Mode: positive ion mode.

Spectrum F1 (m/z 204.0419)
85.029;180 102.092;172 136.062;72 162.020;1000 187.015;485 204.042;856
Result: Ion formula probably C4H11N3NaO3S+. (p = 0.66). RT 0.8 min.
Peaks:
  204.042: C4H11N3NaO3S+ (precursor)
  187.015: C4H8N2NaO3S+ (loss of NH3)
  162.020: C3H9NNaO3S+ (loss of CH2N2)
Chance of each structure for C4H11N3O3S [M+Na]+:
  0.28 2-[carbamimidoyl(methyl)amino]ethanesulfonic acid, CN(CCS(=O)(=O)O)C(=N)N
  0.04 3-guanidinopropane sulfonic acid, N=C(N)NCCCS(=O)(=O)O
  0.68 other

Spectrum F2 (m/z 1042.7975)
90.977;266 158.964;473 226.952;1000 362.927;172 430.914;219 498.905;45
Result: Reads as salt cluster ion (C15H11O26F6Na14+). (p = 0.90). RT 0.9 min.

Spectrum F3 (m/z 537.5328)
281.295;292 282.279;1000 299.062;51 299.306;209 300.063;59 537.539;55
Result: [M+H]+ of C34H68N2O2; probably N-[2-(hexadecanoylamino)ethyl]hexadecanamide, CCCCCCCCCCCCCCCC(=O)NCCNC(=O)CCCCCCCCCCCCCCC or a near isomer. Class: Fatty Acyls. (p = 0.73). RT 12.6 min.
Peaks:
  537.539: C34H69N2O2+ (precursor)
  299.306: C18H39N2O+
  282.279: C18H36NO+
  281.295: C18H37N2+
Chance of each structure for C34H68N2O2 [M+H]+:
  0.73 N-[2-(hexadecanoylamino)ethyl]hexadecanamide, CCCCCCCCCCCCCCCC(=O)NCCNC(=O)CCCCCCCCCCCCCCC
  0.04 2-hexyl-N-[2-(2-hexyldecanoylamino)ethyl]decanamide, CCCCCCCCC(CCCCCC)C(=O)NCCNC(=O)C(CCCCCC)CCCCCCCC
  0.23 other

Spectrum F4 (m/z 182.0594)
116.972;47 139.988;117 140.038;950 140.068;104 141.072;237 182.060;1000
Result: Ranked ion formulas (unconfirmed): C4H12N3O3S+ (36% of fragment height). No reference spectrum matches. RT 0.8 min.

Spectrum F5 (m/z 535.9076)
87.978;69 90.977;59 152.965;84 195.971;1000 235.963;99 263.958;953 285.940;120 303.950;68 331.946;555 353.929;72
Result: Likely inorganic or metal-containing ion. (p = 0.80). RT 1.0 min.

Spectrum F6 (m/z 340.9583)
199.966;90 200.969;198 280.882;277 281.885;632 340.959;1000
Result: Likely inorganic or metal-containing ion. (p = 0.65). RT 0.6 min.

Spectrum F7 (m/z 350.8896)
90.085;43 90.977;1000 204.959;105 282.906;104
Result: Likely inorganic or metal-containing ion. (p = 0.65). RT 1.1 min.

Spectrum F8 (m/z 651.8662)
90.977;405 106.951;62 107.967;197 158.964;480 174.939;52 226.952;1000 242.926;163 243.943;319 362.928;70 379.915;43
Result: Likely inorganic or metal-containing ion. (p = 0.80). RT 0.7 min.

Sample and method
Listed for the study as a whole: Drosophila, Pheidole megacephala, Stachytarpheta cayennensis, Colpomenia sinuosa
Instrument: Q Exactive
Latitude and longitude as deposited: 21.64 N, 158.07 W
Method: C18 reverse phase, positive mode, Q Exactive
Material: insect
Extract: methanol-water (4:1)
Dataset: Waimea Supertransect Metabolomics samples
